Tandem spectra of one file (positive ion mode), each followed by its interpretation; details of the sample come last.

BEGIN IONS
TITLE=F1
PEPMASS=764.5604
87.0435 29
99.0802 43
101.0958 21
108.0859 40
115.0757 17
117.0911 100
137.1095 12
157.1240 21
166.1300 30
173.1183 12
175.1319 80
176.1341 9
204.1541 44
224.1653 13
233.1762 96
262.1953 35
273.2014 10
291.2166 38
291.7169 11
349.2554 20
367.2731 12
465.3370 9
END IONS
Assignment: A weak lead: PC 36:4, C44H80NO8P, [M+H-H2O]+. This scan alone may not settle the call. Confidence 0.68. Eluted at 8.6 min.
Fragment ions: 87.0435 C4H7O2+; 99.0802 C6H11O+; 101.0958 C6H13O+; 115.0757 C6H11O2+; 117.0911 C6H13O2+; 175.1319 C9H19O3+; 233.1762 C15H23NO+•

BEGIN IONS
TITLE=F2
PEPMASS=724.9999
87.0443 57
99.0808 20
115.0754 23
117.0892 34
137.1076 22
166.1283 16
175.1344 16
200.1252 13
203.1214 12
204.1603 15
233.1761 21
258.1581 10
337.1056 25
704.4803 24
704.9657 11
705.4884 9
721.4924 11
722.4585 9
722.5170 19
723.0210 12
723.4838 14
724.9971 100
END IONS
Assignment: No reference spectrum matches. No confident formula. Fragments with one fitting formula: 137.1076 C8H13N2+, 115.0754 C6H11O2+, 99.0808 C6H11O+, 87.0443 C4H7O2+. Eluted at 8.6 min.

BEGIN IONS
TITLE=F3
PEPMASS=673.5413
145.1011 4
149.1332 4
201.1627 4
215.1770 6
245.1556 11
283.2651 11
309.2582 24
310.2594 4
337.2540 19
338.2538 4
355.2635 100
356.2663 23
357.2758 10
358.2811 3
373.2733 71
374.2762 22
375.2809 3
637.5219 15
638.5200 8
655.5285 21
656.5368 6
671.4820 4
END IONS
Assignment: The ion is C42H73O6+. This scan alone may not settle the call. Confidence 0.95. Eluted at 8.6 min.
Fragment ions: 309.2582 C23H33+; 355.2635 C24H35O2+; 373.2733 C24H37O3+; 655.5285 C42H71O5+ (loss of H2O)

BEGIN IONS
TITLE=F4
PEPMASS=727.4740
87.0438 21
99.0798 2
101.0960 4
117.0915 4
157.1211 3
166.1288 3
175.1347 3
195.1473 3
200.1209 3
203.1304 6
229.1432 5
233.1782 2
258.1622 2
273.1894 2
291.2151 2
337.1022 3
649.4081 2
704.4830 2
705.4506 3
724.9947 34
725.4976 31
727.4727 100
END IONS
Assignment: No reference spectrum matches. No confident formula. Fragments with one fitting formula: 101.0960 C6H13O+, 87.0438 C4H7O2+. Eluted at 8.6 min.

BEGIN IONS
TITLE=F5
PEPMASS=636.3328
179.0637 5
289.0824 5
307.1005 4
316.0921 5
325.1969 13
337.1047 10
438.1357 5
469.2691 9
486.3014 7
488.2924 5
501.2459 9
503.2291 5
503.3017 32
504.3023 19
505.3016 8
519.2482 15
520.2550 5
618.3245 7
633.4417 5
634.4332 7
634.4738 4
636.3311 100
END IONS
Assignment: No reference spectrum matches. No confident formula. Eluted at 8.6 min.

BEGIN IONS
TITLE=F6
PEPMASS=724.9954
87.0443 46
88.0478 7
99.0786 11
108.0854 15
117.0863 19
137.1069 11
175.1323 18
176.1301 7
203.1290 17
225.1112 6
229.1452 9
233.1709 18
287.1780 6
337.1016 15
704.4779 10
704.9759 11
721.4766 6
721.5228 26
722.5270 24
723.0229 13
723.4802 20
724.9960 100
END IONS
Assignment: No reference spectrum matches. No confident formula. Fragments with one fitting formula: 137.1069 C8H13N2+, 87.0443 C4H7O2+. Eluted at 8.6 min.

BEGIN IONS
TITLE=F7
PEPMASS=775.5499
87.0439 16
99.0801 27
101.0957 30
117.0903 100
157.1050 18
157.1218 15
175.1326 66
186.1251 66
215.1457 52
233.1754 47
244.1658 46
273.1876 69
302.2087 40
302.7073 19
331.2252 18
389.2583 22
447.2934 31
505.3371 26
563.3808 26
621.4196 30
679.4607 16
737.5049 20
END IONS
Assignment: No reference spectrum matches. No confident formula. Fragments with one fitting formula: 157.1218 C9H17O2+, 101.0957 C6H13O+, 99.0801 C6H11O+, 87.0439 C4H7O2+. Eluted at 8.6 min.

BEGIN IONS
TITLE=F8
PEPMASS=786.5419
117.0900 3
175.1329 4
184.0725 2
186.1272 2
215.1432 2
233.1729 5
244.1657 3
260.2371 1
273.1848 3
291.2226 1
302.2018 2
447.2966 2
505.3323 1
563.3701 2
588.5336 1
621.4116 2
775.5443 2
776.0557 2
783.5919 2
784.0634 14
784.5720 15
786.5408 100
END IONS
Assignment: Tentative composition C46H77NO7P+. This scan alone may not settle the call. Eluted at 8.5 min.

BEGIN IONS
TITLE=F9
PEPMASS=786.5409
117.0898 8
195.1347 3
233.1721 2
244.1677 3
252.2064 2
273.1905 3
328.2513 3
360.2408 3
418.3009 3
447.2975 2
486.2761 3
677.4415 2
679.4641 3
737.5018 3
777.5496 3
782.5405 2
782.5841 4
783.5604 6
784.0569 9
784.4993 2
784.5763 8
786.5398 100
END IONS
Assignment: Tentative composition C46H77NO7P+. This scan alone may not settle the call. Eluted at 8.5 min.

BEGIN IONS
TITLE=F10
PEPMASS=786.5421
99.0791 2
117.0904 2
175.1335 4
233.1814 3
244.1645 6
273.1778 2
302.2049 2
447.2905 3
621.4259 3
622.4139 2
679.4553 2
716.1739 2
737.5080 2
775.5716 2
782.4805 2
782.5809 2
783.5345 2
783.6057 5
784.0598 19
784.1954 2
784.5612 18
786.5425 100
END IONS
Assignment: Tentative composition C46H77NO7P+. This scan alone may not settle the call. Eluted at 8.5 min.

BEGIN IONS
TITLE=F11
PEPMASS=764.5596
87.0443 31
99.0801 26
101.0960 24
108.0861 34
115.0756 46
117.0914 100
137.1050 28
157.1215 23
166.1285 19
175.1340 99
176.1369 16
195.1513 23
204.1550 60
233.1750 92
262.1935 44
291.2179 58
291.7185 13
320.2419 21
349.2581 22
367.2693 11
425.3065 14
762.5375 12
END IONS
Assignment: A weak lead: PC 36:4, C44H80NO8P, [M+H-H2O]+. This scan alone may not settle the call. Confidence 0.68. Eluted at 8.6 min.
Fragment ions: 87.0443 C4H7O2+; 99.0801 C6H11O+; 101.0960 C6H13O+; 115.0756 C6H11O2+; 117.0914 C6H13O2+; 157.1215 C9H17O2+; 233.1750 C12H25O4+; 291.2179 C18H29NO2+•

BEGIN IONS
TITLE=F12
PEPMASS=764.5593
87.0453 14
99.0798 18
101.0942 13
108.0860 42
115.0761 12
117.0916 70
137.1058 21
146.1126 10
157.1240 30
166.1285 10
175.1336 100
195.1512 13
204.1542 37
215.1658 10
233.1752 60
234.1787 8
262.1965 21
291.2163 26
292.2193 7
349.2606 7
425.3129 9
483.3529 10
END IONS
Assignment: A weak lead: PC 36:4, C44H80NO8P, [M+H-H2O]+. This scan alone may not settle the call. Confidence 0.68. Eluted at 8.6 min.
Fragment ions: 99.0798 C6H11O+; 115.0761 C6H11O2+; 117.0916 C6H13O2+; 175.1336 C9H19O3+; 215.1658 C15H21N+•; 233.1752 C12H25O4+

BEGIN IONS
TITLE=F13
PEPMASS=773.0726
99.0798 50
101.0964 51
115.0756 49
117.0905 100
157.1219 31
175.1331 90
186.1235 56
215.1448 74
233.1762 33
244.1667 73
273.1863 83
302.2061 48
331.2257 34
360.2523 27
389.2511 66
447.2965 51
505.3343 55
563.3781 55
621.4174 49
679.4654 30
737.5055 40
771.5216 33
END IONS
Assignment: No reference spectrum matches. No confident formula. Fragments with one fitting formula: 157.1219 C9H17O2+, 117.0905 C6H13O2+, 115.0756 C6H11O2+, 101.0964 C6H13O+. Eluted at 8.6 min.

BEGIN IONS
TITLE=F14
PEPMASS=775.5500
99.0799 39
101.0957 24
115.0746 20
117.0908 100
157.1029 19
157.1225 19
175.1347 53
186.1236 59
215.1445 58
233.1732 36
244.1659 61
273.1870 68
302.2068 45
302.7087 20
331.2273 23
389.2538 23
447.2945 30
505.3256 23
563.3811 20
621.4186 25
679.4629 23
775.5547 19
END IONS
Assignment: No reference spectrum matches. No confident formula. Fragments with one fitting formula: 157.1225 C9H17O2+, 117.0908 C6H13O2+, 101.0957 C6H13O+, 99.0799 C6H11O+. Eluted at 8.5 min.

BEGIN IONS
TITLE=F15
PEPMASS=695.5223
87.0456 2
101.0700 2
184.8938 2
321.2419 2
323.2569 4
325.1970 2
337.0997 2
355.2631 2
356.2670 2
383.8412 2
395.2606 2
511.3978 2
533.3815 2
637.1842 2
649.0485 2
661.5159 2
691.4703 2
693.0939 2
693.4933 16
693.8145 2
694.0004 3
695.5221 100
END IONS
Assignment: The ion is C42H72NaO6+. Another ion of the same compound would help confirm this. Eluted at 8.6 min.

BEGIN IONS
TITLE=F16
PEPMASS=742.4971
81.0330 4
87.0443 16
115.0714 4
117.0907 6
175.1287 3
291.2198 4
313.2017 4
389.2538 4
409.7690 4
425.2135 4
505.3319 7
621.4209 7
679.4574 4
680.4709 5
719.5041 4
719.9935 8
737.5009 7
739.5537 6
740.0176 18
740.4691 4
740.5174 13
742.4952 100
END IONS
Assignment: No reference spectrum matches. No confident formula. Fragments with one fitting formula: 117.0907 C6H13O2+, 87.0443 C4H7O2+, 81.0330 C5H5O+. Eluted at 8.5 min.

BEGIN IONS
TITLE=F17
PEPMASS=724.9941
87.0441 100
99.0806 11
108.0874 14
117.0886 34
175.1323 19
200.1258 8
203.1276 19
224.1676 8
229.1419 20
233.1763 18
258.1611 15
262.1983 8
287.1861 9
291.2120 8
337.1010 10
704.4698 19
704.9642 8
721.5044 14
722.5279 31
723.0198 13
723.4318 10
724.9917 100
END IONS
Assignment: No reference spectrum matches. No confident formula. Fragments with one fitting formula: 99.0806 C6H11O+, 87.0441 C4H7O2+. Eluted at 8.6 min.

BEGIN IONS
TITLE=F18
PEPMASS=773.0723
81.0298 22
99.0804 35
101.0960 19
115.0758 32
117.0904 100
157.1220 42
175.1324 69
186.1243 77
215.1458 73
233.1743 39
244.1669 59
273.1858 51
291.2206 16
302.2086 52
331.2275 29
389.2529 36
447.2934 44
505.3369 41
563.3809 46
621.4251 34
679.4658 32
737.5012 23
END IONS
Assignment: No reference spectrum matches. No confident formula. Fragments with one fitting formula: 157.1220 C9H17O2+, 115.0758 C6H11O2+, 101.0960 C6H13O+, 99.0804 C6H11O+. Eluted at 8.6 min.

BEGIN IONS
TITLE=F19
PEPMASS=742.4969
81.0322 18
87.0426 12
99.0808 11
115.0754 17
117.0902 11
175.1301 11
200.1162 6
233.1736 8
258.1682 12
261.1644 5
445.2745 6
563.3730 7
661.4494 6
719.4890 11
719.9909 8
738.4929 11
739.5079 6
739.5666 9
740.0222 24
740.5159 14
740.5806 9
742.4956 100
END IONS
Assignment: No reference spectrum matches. No confident formula. Fragments with one fitting formula: 115.0754 C6H11O2+, 99.0808 C6H11O+. Eluted at 8.5 min.

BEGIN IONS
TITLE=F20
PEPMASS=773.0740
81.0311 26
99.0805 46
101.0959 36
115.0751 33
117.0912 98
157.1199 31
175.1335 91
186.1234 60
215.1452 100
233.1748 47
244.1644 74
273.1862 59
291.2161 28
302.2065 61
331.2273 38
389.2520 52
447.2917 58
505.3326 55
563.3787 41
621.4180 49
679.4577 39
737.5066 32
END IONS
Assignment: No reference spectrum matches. No confident formula. Fragments with one fitting formula: 117.0912 C6H13O2+, 115.0751 C6H11O2+, 101.0959 C6H13O+, 99.0805 C6H11O+. Eluted at 8.6 min.

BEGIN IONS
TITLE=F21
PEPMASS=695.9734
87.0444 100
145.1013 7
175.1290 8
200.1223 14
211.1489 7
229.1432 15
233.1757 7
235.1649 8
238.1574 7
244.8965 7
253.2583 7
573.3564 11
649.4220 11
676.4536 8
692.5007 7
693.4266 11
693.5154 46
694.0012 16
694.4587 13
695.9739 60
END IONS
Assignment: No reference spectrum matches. No confident formula. Fragments with one fitting formula: 145.1013 C11H13+, 87.0444 C4H7O2+. Eluted at 8.5 min.

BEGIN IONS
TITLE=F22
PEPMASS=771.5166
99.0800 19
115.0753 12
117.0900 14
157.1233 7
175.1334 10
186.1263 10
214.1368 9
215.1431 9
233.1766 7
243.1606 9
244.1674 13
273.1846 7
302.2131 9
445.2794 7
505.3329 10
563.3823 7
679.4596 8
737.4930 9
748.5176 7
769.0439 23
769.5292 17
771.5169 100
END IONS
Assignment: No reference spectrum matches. No confident formula. Fragments with one fitting formula: 115.0753 C6H11O2+, 99.0800 C6H11O+. Eluted at 8.7 min.

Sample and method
Organism or sample type: Homo sapiens
MS platform: maXis
Study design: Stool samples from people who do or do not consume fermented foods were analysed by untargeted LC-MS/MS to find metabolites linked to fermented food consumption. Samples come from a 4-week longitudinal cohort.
Material: feces
Project: Danone fermentation study
Keywords: fecal, fermentation, fermented foods
